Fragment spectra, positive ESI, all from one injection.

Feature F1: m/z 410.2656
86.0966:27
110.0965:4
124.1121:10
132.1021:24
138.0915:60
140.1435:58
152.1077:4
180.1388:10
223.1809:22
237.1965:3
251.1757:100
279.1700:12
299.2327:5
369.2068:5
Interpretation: Best ion formula, uncertain: C21H36N3O5+. tR 4.1 min.
Fragment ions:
- 86.0966 C5H12N+
- 110.0965 C7H12N+
- 124.1121 C8H14N+
- 132.1021 C6H14NO2+
- 138.0915 C8H12NO+
- 140.1435 C9H18N+
- 180.1388 C11H18NO+
- 223.1809 C13H23N2O+
- 251.1757 C14H23N2O2+
- 279.1700 C15H23N2O3+
- 299.2327 C16H31N2O3+

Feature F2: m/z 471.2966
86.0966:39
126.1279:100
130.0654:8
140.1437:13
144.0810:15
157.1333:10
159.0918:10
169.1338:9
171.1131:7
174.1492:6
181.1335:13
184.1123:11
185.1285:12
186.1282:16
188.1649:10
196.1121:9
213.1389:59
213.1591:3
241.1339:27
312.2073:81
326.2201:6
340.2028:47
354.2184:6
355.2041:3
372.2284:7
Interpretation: By mass alone: 174.1492 C9H20NO2+, 171.1131 C8H15N2O2+, 169.1338 C9H17N2O+, 159.0918 C10H11N2+, 144.0810 C10H10N+, 140.1437 C9H18N+, 130.0654 C9H8N+, 126.1279 C8H16N+, 86.0966 C5H12N+. Possible markers: 86.0966 (leucine or isoleucine immonium). Candidate ion formulas, none certain: C26H39N4O4+, score 0.14. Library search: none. tR 3.9 min.

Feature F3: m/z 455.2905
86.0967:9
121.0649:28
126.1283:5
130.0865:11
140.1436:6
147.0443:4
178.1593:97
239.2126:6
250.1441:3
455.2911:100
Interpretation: Best ion formula, uncertain: C27H39N2O4+. tR 3.9 min.
Fragment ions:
- 86.0967 C5H12N+
- 121.0649 C8H9O+
- 126.1283 C8H16N+
- 130.0865 C6H12NO2+
- 140.1436 C9H18N+
- 147.0443 C9H7O2+
- 178.1593 C12H20N+
- 239.2126 C14H27N2O+
- 455.2911 C27H39N2O4+ precursor

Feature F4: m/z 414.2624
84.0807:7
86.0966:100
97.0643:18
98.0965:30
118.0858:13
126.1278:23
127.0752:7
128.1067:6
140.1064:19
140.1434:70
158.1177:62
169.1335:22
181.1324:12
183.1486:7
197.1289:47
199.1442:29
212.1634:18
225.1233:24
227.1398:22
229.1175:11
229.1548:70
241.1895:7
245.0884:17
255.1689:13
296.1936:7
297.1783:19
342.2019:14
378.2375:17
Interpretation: By mass alone: 158.1177 C8H16NO2+, 140.1434 C9H18N+, 126.1278 C8H16N+, 118.0858 C5H12NO2+, 98.0965 C6H12N+, 86.0966 C5H12N+, 84.0807 C5H10N+. Possible markers: 86.0966 (leucine or isoleucine immonium). No confident formula. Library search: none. tR 3.8 min.

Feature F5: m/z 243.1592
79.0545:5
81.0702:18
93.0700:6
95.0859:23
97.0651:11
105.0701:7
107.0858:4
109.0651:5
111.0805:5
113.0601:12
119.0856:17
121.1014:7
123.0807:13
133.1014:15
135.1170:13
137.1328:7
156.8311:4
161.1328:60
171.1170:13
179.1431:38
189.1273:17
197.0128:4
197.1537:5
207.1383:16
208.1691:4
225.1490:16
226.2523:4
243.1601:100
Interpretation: A weak lead: FA 13:2;O2, C13H22O4, [M+H]+. tR 3.9 min.
Fragment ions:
- 79.0545 C6H7+
- 81.0702 C6H9+
- 93.0700 C7H9+
- 95.0859 C7H11+
- 97.0651 C6H9O+
- 105.0701 C8H9+
- 107.0858 C8H11+
- 109.0651 C7H9O+
- 111.0805 C7H11O+
- 113.0601 C6H9O2+
- 119.0856 C9H11+
- 121.1014 C9H13+
- 123.0807 C8H11O+
- 133.1014 C10H13+
- 135.1170 C10H15+
- 137.1328 C10H17+
- 161.1328 C12H17+ (CH6O4 lost)
- 171.1170 C13H15+ (H8O4 lost)
- 179.1431 C12H19O+ (CH2O2 + H2O lost)
- 189.1273 C13H17O+ (3 H2O lost)
- 197.1537 C12H21O2+ (CH2O2 lost)
- 207.1383 C13H19O2+ (2 H2O lost)
- 225.1490 C13H21O3+ (H2O lost)
- 243.1601 C13H23O4+ precursor

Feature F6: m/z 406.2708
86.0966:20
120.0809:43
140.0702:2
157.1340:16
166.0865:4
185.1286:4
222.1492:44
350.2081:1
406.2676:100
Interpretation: Candidate ion formulas, none certain: C22H36N3O4+, score 0.74. Top candidate: [M+H]+ of C22H35N3O4. Assuming C22H36N3O4+: main product ions: 222.1492 C13H20NO2+, 185.1286 C9H17N2O2+, 166.0865 C9H12NO2+, 157.1340 C8H17N2O+, 140.0702 C7H10NO2+, 120.0809 C8H10N+, 86.0966 C5H12N+. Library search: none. tR 3.8 min.

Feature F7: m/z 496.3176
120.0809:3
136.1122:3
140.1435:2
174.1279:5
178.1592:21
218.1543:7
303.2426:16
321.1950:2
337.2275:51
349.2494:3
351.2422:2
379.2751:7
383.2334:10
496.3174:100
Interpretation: By mass alone: 174.1279 C12H16N+, 136.1122 C9H14N+, 120.0809 C8H10N+. Candidate ion formulas, none certain: C29H42N3O4+, score 0.26. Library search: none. tR 3.9 min.

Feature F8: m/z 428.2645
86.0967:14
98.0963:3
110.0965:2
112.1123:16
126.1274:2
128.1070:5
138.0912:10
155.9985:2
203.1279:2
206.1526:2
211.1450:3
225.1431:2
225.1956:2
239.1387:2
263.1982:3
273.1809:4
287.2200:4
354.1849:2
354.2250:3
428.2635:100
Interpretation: Tentatively CC(C)(C)OC(=O)CCOCCN(CCO)CCOCCC(=O)OC(C)(C)C (C20H39NO7, [M+Na]+). Another ion of the same compound would help confirm this. tR 4.1 min.
Fragment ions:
- 86.0967 C5H12N+
- 98.0963 C6H12N+
- 110.0965 C7H12N+
- 112.1123 C7H14N+
- 126.1274 C8H16N+
- 128.1070 C7H14NO+
- 138.0912 C8H12NO+
- 203.1279 C10H19O4+
- 206.1526 C11H21NNaO+
- 263.1982 C15H28NaO2+
- 354.2250 C17H33NNaO5+ (C3H6O2 lost)
- 428.2635 C20H39NNaO7+ precursor

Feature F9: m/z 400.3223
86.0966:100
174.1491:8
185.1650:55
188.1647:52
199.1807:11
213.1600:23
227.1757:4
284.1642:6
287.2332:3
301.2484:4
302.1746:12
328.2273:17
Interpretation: By mass alone: 174.1491 C9H20NO2+, 86.0966 C5H12N+. Possible markers: 86.0966 (leucine or isoleucine immonium). No confident formula. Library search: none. tR 3.9 min.

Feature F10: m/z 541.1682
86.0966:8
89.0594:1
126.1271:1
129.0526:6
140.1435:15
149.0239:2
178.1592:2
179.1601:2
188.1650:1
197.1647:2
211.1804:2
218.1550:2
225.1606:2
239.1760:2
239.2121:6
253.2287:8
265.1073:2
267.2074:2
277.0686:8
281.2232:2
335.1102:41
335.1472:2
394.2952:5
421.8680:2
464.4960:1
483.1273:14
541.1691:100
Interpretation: By mass alone: 140.1435 C9H18N+, 86.0966 C5H12N+. Possible markers: 86.0966 (leucine or isoleucine immonium). Candidate ion formulas, none certain: C15H35N4O13P2+, score 0.10. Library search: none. tR 4.0 min.

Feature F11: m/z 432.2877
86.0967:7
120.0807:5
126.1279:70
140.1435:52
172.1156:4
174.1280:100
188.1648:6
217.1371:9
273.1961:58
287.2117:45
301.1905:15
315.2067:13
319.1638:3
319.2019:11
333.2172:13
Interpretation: Best ion formula, uncertain: C24H38N3O4+. tR 4.1 min.
Fragment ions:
- 86.0967 C5H12N+
- 120.0807 C8H10N+
- 126.1279 C8H16N+
- 140.1435 C9H18N+
- 174.1280 C12H16N+
- 188.1648 C10H22NO2+
- 273.1961 C17H25N2O+
- 287.2117 C18H27N2O+
- 301.1905 C18H25N2O2+
- 315.2067 C19H27N2O2+
- 319.2019 C18H27N2O3+
- 333.2172 C19H29N2O3+ (C5H9NO lost)

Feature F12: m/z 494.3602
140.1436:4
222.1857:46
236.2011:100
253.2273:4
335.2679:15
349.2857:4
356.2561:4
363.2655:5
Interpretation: Candidate ion formulas, none certain: C25H53NO6P+, score 0.48. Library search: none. tR 4.1 min.

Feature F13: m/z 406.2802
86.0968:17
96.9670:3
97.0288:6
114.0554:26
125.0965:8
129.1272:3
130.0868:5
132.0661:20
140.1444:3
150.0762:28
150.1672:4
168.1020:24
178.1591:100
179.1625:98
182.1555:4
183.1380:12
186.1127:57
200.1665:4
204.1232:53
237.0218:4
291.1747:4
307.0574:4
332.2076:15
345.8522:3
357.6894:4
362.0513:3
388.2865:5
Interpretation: Likely CC(C)(C)OC(=O)CCOCCN(CCO)CCOCCC(=O)OC(C)(C)C (C20H39NO7, [M+H]+). tR 4.1 min.
Fragment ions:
- 86.0968 C5H12N+
- 97.0288 C5H5O2+
- 114.0554 C5H8NO2+
- 125.0965 C8H13O+
- 130.0868 C6H12NO2+
- 132.0661 C5H10NO3+
- 150.0762 C5H12NO4+
- 168.1020 C9H14NO2+
- 178.1591 C12H20N+
- 183.1380 C11H19O2+
- 186.1127 C9H16NO3+
- 204.1232 C9H18NO4+
- 332.2076 C16H30NO6+ (C4H10O lost)
Possible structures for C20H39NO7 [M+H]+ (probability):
- CC(C)(C)OC(=O)CCOCCN(CCO)CCOCCC(=O)OC(C)(C)C (71%)
- not listed (29%)

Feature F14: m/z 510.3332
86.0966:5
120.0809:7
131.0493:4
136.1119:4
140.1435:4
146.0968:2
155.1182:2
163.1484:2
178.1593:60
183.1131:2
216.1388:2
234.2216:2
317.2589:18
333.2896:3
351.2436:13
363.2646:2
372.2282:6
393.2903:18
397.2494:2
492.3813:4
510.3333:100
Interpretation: By mass alone: 140.1435 C9H18N+, 136.1119 C9H14N+, 120.0809 C8H10N+, 86.0966 C5H12N+. Candidate ion formulas, none certain: C30H44N3O4+, score 0.15. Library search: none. tR 4.0 min.

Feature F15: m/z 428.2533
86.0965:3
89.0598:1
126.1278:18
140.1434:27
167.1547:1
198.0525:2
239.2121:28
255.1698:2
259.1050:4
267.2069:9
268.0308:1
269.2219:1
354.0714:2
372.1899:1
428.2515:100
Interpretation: Ion C22H35N3NaO4+, likely [M+Na]+ of C22H35N3O4; structure open. Another ion of the same compound would help confirm this. tR 3.9 min.
Fragment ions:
- 86.0965 C5H12N+
- 126.1278 C8H16N+
- 140.1434 C9H18N+
- 198.0525 C10H9NNaO2+
- 239.2121 C14H27N2O+
- 255.1698 C13H23N2O3+
- 259.1050 C12H16N2NaO3+
- 267.2069 C15H27N2O2+
- 428.2515 C22H35N3NaO4+ precursor

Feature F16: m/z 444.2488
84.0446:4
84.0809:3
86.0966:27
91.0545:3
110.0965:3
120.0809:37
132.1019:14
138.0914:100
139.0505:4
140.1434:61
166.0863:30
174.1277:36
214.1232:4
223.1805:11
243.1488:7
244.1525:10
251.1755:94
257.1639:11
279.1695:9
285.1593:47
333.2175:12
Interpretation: By mass alone: 174.1277 C12H16N+, 140.1434 C9H18N+, 120.0809 C8H10N+, 86.0966 C5H12N+. Possible markers: 120.0809 (phenylalanine immonium), 86.0966 (leucine or isoleucine immonium). Candidate ion formulas, none certain: C24H34N3O5+, score 0.45. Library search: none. tR 4.1 min.

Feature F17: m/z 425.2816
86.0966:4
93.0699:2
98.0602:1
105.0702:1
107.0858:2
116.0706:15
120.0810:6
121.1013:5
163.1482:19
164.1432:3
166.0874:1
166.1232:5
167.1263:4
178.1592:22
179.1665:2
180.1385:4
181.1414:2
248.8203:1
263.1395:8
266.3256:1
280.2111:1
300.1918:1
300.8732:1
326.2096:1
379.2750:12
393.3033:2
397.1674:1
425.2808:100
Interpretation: Best ion formula, uncertain: C26H37N2O3+. This scan alone may not settle the call. tR 4.2 min.
Fragment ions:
- 86.0966 C5H12N+
- 93.0699 C7H9+
- 98.0602 C5H8NO+
- 105.0702 C8H9+
- 107.0858 C8H11+
- 116.0706 C5H10NO2+
- 120.0810 C8H10N+
- 121.1013 C9H13+
- 163.1482 C12H19+
- 164.1432 C11H18N+
- 166.1232 C10H16NO+
- 178.1592 C12H20N+
- 180.1385 C11H18NO+
- 263.1395 C14H19N2O3+
- 379.2750 C25H35N2O+ (CH2O2 lost)
- 425.2808 C26H37N2O3+ precursor

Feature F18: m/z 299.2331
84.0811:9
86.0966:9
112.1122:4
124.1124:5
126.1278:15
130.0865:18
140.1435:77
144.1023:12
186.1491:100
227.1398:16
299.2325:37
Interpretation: Candidate ion formulas, none certain: C16H31N2O3+, score 0.78. Top candidate: [M+H]+ of C16H30N2O3. Assuming C16H31N2O3+: main product ions: 227.1398 C11H19N2O3+, 186.1491 C10H20NO2+, 144.1023 C7H14NO2+, 140.1435 C9H18N+, 130.0865 C6H12NO2+, 126.1278 C8H16N+, 124.1124 C8H14N+, 86.0966 C5H12N+, 84.0811 C5H10N+. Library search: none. tR 4.0 min.

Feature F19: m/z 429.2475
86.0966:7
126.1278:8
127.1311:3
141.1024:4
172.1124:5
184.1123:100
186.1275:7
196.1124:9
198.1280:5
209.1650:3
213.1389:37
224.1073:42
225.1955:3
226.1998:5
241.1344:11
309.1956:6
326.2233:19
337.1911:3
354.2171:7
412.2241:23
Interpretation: By mass alone: 172.1124 C12H14N+, 126.1278 C8H16N+, 86.0966 C5H12N+. Candidate ion formulas, none certain: C23H33N4O4+, score 0.22; C21H34N4NaO4+, score 0.21. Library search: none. tR 4.1 min.

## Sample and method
Sample origin: Amycolatopsis
MS platform: Q-Exactive
Study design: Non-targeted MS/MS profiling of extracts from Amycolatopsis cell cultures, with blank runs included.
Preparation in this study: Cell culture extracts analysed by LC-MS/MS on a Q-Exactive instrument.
Sample metadata: material: cell culture extract; method: Q-Exactive LC-MS/MS
Title: Amycolatopsis Extracts
Tags: Amycolatopsis, LC-MS/MS, extracts
